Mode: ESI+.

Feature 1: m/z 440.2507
**BIG PEAKS, >25%** 196.0598 212.1012 [C9H14N3O3+] 440.2497 [precursor]
**MID-SIZE PEAKS, 5-25%** 86.0988 87.0566 116.0696 [C5H10NO2+] 167.0790 171.0766 [C7H11N2O3+] 181.1262 183.1494 [C10H19N2O+] 184.1073 [C8H14N3O2+] 201.1205 211.1429 [C11H19N2O2+] 213.0875 [C9H13N2O4+] 213.1213 227.1058 [C15H15O2+] 230.1112 [C9H16N3O4+] 245.1136 [C10H17N2O5+] 310.1363 [C14H20N3O5+] 325.1871 327.1657 [C14H23N4O5+] 354.1718 434.8675 438.2303
**SMALL PEAKS, <5%** 139.0911 171.0928 195.0740 209.0922 [C10H13N2O3+] 214.0946 [C9H14N2O4+•] 215.1364 297.1902 [C14H25N4O3+] 354.6696 355.2000 425.2488 433.2238 438.1876
Which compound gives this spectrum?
Best ion formula, uncertain: C20H34N5O6+. (p = 0.58). Retention time: 2.1 min.

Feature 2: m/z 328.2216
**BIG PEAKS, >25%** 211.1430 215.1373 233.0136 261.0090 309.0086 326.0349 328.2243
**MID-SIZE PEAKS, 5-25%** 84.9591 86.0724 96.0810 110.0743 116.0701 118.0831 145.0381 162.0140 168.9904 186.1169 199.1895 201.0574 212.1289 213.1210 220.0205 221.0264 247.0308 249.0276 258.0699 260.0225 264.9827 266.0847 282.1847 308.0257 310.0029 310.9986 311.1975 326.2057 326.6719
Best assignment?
Best ion formula, uncertain: C16H30N3O4+. This scan alone may not settle the call. Retention time: 2.1 min.

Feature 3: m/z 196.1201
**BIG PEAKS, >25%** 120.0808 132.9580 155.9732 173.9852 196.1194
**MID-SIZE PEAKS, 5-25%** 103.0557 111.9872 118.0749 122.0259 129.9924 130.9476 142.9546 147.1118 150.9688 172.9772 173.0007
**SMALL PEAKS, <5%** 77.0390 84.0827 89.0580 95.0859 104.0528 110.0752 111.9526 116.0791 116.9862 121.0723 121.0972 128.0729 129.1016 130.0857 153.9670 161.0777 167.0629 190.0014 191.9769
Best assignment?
Low-mass fragments fit 120.0808 C8H10N+. Commonly read as 120.0808 (phenylalanine immonium), though other structures fit. No confident formula. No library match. Retention time: 2.0 min.

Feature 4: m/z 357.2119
**BIG PEAKS, >25%** 147.0750 [C5H11N2O3+] 244.1304 357.2126 [precursor]
**MID-SIZE PEAKS, 5-25%** 101.0717 [C4H9N2O+] 114.0540 [C5H8NO2+] 129.0668 130.0501 [C5H8NO3+] 140.0404 181.0965 [C9H13N2O2+] 183.1490 [C10H19N2O+] 199.1084 203.0517 209.0873 [C5H13N4O5+] 211.1433 [C11H19N2O2+] 225.1212 [C11H17N2O3+] 227.1013 [C10H15N2O4+] 228.1362 [C15H18NO+] 242.1503 244.1009 245.1290 [C14H17N2O2+] 285.0815 297.1181 298.0069 300.0064 334.6765 339.1187 340.1475 340.1867 [C16H26N3O5+] 346.0078 347.7030 353.9360 355.1908
**SMALL PEAKS, <5%** 256.1042 263.9610 337.2281 347.1379
Which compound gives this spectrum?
Best ion formula, uncertain: C16H29N4O5+. (p = 0.61). Retention time: 2.0 min.
Ranked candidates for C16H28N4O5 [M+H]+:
  0.21 Ile-Pro-Gln, CCC(C)C(N)C(=O)N1CCCC1C(=O)NC(CCC(N)=O)C(=O)O
  0.13 Leu-Pro-Gln, CC(C)CC(N)C(=O)N1CCCC1C(=O)NC(CCC(N)=O)C(=O)O
  0.66 other

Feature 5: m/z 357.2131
**BIG PEAKS, >25%** 209.0943 211.1352 [C15H17N+•] 244.1286 [C10H18N3O4+] 357.2130 [precursor]
**MID-SIZE PEAKS, 5-25%** 96.0415 97.9944 100.0784 116.0677 129.1012 [C6H13N2O+] 133.1054 136.0723 147.1131 [C6H15N2O2+] 153.1051 169.0630 173.1282 [C8H17N2O2+] 181.0762 [C12H9N2+] 181.0917 [C4H13N4O4+] 182.0158 185.1402 186.0714 215.0548 216.0603 [C7H10N3O5+] 216.1067 231.1614 [C15H21NO+•] 240.0969 [C10H14N3O4+] 243.1380 245.1061 251.1503 260.1718 283.0711 310.1317 327.1526 351.6803 355.1252 355.1855 355.2273
Best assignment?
Best ion formula, uncertain: C16H29N4O5+. This scan alone may not settle the call. (p = 0.70). Retention time: 2.0 min.

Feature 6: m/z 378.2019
**BIG PEAKS, >25%** 136.0760 [C8H10NO+] 263.1378 [C14H19N2O3+] 279.1330 [C14H19N2O4+] 378.2021 [precursor]
**MID-SIZE PEAKS, 5-25%** 116.0700 [C5H10NO2+] 119.0501 264.1411
**SMALL PEAKS, <5%** 86.0965 100.0762 [C5H10NO+] 137.0791 147.0449 150.0563 171.0825 181.0961 [C9H13N2O2+] 209.0870 217.1325 [C13H17N2O+] 218.1241 234.1069 235.1431 [C13H19N2O2+] 245.1312 246.1127 [C14H16NO3+] 247.1115 261.1256 262.1087 263.0685 265.1504 280.1406 [C14H20N2O4+•] 314.2332 326.1508 340.1263 355.1978 358.1447 359.1339 360.1309 361.1782 362.0833
Annotation?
[M+H]+ of C19H27N3O5; a weak lead is Val-Tyr-Pro, CC(C)C(N)C(=O)NC(Cc1ccc(O)cc1)C(=O)N1CCCC1C(=O)O or something close to it. Likely class: Carboxylic acids and derivatives. (p = 0.52). Retention time: 2.1 min.
Ranked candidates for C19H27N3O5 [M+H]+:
  0.13 Val-Tyr-Pro, CC(C)C(N)C(=O)NC(Cc1ccc(O)cc1)C(=O)N1CCCC1C(=O)O
  0.11 NCCCCC(=O)NC(Cc1ccc(O)cc1)C(=O)N1CCCC1C(=O)O (in silico)
  0.07 Tyr-Val-Pro, CC(C)C(NC(=O)C(N)Cc1ccc(O)cc1)C(=O)N1CCCC1C(=O)O
  0.69 other

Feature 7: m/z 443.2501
**BIG PEAKS, >25%** 227.1019 [C10H15N2O4+] 443.2480 [precursor]
**MID-SIZE PEAKS, 5-25%** 116.0693 [C5H10NO2+] 181.1333 [C10H17N2O+] 199.1435 [C10H19N2O2+] 201.1252 229.1151 245.1097 [C5H17N4O7+] 328.1835 [C15H26N3O5+] 440.2542
**SMALL PEAKS, <5%** 100.0745 [C5H10NO+] 147.0723 153.1369 [C9H17N2+] 154.1218 [C9H16NO+] 155.1249 181.0971 [C9H13N2O2+] 182.1117 [C5H16N3O4+] 182.1467 196.0570 197.0563 200.1387 [C9H18N3O2+] 211.1406 [C6H19N4O4+] 212.1033 213.1238 [C10H17N2O3+] 230.1120 [C9H16N3O4+] 246.1413 282.1784 [C14H24N3O3+] 283.1609 [C9H23N4O6+] 300.1931 311.1533 [C10H23N4O7+] 327.1660 [C14H23N4O5+] 339.2231 [C13H31N4O6+] 344.1856 346.1966 [C15H28N3O6+] 426.2183 441.2495
Which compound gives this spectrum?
Ion C20H35N4O7+, likely [M+H]+ of C20H34N4O7; structure open. (p = 0.79). Retention time: 2.1 min.

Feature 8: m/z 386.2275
**BIG PEAKS, >25%** 386.2272 [precursor]
**MID-SIZE PEAKS, 5-25%** 110.0737 136.0729 152.0701 [C8H10NO2+] 156.0770 [C6H10N3O2+] 170.0798 [C8H12NO3+] 217.1167 [C9H17N2O4+] 224.1351 340.2225 [C17H30N3O4+] 342.2350 [C17H32N3O4+]
**SMALL PEAKS, <5%** 114.0558 122.0614 129.0706 135.1191 161.0429 [C6H9O5+] 161.0657 167.0483 [C12H7O+] 171.1102 172.0547 181.0659 198.0784 [C12H10N2O+•] 200.1511 253.9121 255.1623 [C17H21NO+•] 272.1258 [C16H18NO3+] 272.1628 [C17H22NO2+] 272.9999 288.9373 313.3700 315.0858 340.1889 341.2356 354.2166 358.8636 380.6952 384.6576
What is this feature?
Best ion formula, uncertain: C18H32N3O6+. This scan alone may not settle the call. (p = 0.87). Retention time: 2.1 min.

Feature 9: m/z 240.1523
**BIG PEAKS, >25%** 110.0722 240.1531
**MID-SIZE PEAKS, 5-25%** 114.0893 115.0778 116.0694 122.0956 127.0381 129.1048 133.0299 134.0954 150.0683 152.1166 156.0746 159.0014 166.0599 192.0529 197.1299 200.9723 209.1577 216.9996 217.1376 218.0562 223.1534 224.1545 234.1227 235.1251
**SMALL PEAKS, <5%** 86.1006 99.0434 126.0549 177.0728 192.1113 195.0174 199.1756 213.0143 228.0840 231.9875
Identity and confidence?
Low-mass fragments fit 134.0954 C9H12N+, 122.0956 C8H12N+. No confident formula. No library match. Retention time: 2.1 min.

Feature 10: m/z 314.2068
**BIG PEAKS, >25%** 116.0703 [C5H10NO2+] 199.1441 [C10H19N2O2+] 215.1369 [C10H19N2O3+] 216.1225 [C10H18NO4+] 314.2056 [precursor]
**MID-SIZE PEAKS, 5-25%** 153.1379 [C9H17N2+] 171.1511 176.0899 [C7H14NO4+] 182.1121 [C5H16N3O4+] 200.1461 217.1259 297.1753
**SMALL PEAKS, <5%** 84.0706 86.0985 100.0751 [C5H10NO+] 110.0742 117.0741 128.0738 130.0864 [C6H12NO2+] 136.0974 [C5H14NO3+] 149.0616 157.1240 159.0646 [C7H11O4+] 159.0809 [C11H11O+] 181.1397 182.0795 [C9H12NO3+] 182.1403 185.1626 212.0191 213.1242 215.0138 224.1061 230.1082 283.1299 298.2068 312.1882
Which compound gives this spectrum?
Ion C15H28N3O4+, likely [M+H]+ of C15H27N3O4; structure open. (p = 0.80). Retention time: 2.1 min.
Ranked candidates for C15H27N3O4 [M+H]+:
  0.14 Val-Val-Pro, CC(C)C(N)C(=O)NC(C(=O)N1CCCC1C(=O)O)C(C)C
  0.05 CNC(C)C(=O)NC(C(=O)N1CCCC1C(=O)O)C(C)(C)C
  0.81 other

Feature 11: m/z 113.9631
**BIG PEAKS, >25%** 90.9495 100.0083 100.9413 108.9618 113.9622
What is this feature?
Probably not a sample metabolite as such: iron adduct ion, FeC2H4NO+. This scan alone may not settle the call. (p = 0.91). Retention time: 2.1 min.

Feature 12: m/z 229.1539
**BIG PEAKS, >25%** 86.0971 [C5H12N+] 116.0700 [C5H10NO2+] 229.1539 [precursor]
**MID-SIZE PEAKS, 5-25%** 130.1220 [C7H16NO+] 141.0229 168.1007 [C9H14NO2+] 184.0951 [C9H14NO3+] 198.0387 205.9409 212.0891 214.1007
**SMALL PEAKS, <5%** 78.1049 113.1082 126.0890 129.1024 [C6H13N2O+] 130.0644 [C9H8N+] 132.1018 [C6H14NO2+] 137.1082 147.1131 [C6H15N2O2+] 161.9777 162.0311 170.0609 171.0306 185.1265 [C9H17N2O2+] 186.1192 186.9805 190.0135 190.1108 194.1199 196.1326 207.0163 210.0303 213.1125 221.1174 221.7533
Best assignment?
Ion C11H21N2O3+, likely [M+H]+ of C11H20N2O3; structure open. Likely class: Carboxylic acids and derivatives. (p = 0.83). Retention time: 2.0 min.
Ranked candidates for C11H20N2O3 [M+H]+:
  0.10 H-Ile-Pro-OH, CCC(C)C(N)C(=O)N1CCCC1C(=O)O
  0.07 Leucylproline, CC(C)CC(N)C(=O)N1CCCC1C(=O)O
  0.83 other

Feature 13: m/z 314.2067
**BIG PEAKS, >25%** 116.0704 [C5H10NO2+] 199.1433 [C10H19N2O2+] 314.2069 [precursor]
**MID-SIZE PEAKS, 5-25%** 153.1396 200.1477 215.1381 [C10H19N2O3+] 216.1264 312.1907
**SMALL PEAKS, <5%** 100.0750 [C5H10NO+] 110.0719 117.0719 120.0790 [C8H10N+] 130.0697 154.1212 [C9H16NO+] 155.0816 176.0892 183.1051 186.1217 [C8H16N3O2+] 196.0817 197.0537 199.1078 199.1898 201.1553 204.0876 213.1307 255.1739 259.1127 260.1029 268.1301 282.0392 286.1700 291.1096 291.9830 297.1900 298.9341 306.8442
Identity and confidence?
Best ion formula, uncertain: C15H28N3O4+. (p = 0.64). Retention time: 2.1 min.

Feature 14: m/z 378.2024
**BIG PEAKS, >25%** 136.0749 [C8H10NO+] 263.1374 [C14H19N2O3+] 264.1396 279.1317 [C14H19N2O4+] 378.2007 [precursor]
**MID-SIZE PEAKS, 5-25%** 86.0967 [C5H12N+] 100.0756 [C5H10NO+] 116.0697 [C5H10NO2+] 119.0486 [C8H7O+] 137.0795 139.0862 [C7H11N2O+] 143.0795 150.0513 155.0835 155.1886 169.1034 171.0659 179.0791 181.0968 [C9H13N2O2+] 183.1118 [C9H15N2O2+] 197.0949 [C14H13O+] 201.0553 215.1367 [C10H19N2O3+] 216.1222 [C10H18NO4+] 216.1425 217.1114 217.1325 [C13H17N2O+] 218.1123 [C8H16N3O4+] 246.1102 [C14H16NO3+] 276.0873 [C14H14NO5+] 286.1044 [C16H16NO4+] 337.2011 353.1879 360.1628 362.1720 [C18H24N3O5+] 376.1832
Annotation?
Ion C19H28N3O5+, likely [M+H]+ of C19H27N3O5; structure open. This scan alone may not settle the call. (p = 0.77). Retention time: 2.1 min.
Ranked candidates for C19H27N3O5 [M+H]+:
  0.24 Val-Tyr-Pro, CC(C)C(N)C(=O)NC(Cc1ccc(O)cc1)C(=O)N1CCCC1C(=O)O
  0.16 Tyr-Val-Pro, CC(C)C(NC(=O)C(N)Cc1ccc(O)cc1)C(=O)N1CCCC1C(=O)O
  0.60 other

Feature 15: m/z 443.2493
**BIG PEAKS, >25%** 328.1886 443.2490 [precursor]
**MID-SIZE PEAKS, 5-25%** 100.0769 110.0733 116.0699 [C5H10NO2+] 140.1422 [C9H18N+] 143.1178 [C7H15N2O+] 149.0645 151.0854 [C8H11N2O+] 153.1369 [C9H17N2+] 155.0851 [C12H11+] 171.1113 [C8H15N2O2+] 194.9801 199.1463 [C15H19+] 213.1219 [C10H17N2O3+] 214.0894 227.0989 230.1102 244.1241 262.1626 [C12H24NO5+] 272.1534 309.0076 326.1395 327.1979 330.1742 332.7145 335.6887 343.1939 [C15H27N4O5+] 344.1845 [C18H24N4O3+•] 348.8586 398.6791 412.1533 417.6710 440.2556 441.1790 441.2408
What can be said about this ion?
Ion C20H35N4O7+, likely [M+H]+ of C20H34N4O7; structure open. This scan alone may not settle the call. (p = 0.75). Retention time: 2.1 min.

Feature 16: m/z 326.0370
**BIG PEAKS, >25%** 326.0369 [precursor]
**MID-SIZE PEAKS, 5-25%** 233.0354 246.0428 [C10H8N5OS+] 261.0287 [C10H7N5O2S+•] 264.0005 [C9H6N5OS2+ (*c1sc2nc3nc(N)[nH]c(=O)c3nc2c1SC)] 279.0241 [C10H9N5OS2+•] 279.9936 [C9H6N5O2S2+] 295.0203 308.0256 [C11H10N5O2S2+]
**SMALL PEAKS, <5%** 86.0950 110.0695 164.0275 [C7H6N3S+] 189.0129 193.9787 213.1239 232.0260 [C9H6N5OS+] 234.0377 234.9751 247.0501 248.0393 252.0011 260.0204 261.9950 [C10H6N4OS2+•] 262.0360 265.0042 278.0298 280.0361 280.9976 283.1182 296.0139 297.0124 302.0355 306.1487 309.0231 324.1242 324.1639
What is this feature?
[M+H]+ of C11H11N5O3S2, probably Urothion, CSc1c(C(O)CO)sc2nc3nc(N)[nH]c(=O)c3nc12. (p = 0.75). Retention time: 2.1 min.
Ranked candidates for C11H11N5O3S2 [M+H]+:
  0.75 Urothion, CSc1c(C(O)CO)sc2nc3nc(N)[nH]c(=O)c3nc12
  0.25 other

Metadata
Source: Mus musculus
Instrument: maXis
Preparation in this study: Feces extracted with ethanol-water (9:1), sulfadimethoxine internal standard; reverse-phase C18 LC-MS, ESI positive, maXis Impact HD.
Extract: ethanol-water (9:1)
Time: 11 months
Genotype: wild type
Treatment: high-fat diet
Antibiotics: none
Method: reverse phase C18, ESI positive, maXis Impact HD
Health: NASH, obesity, HCC
Material: feces
Strain: C57Bl/6
Title: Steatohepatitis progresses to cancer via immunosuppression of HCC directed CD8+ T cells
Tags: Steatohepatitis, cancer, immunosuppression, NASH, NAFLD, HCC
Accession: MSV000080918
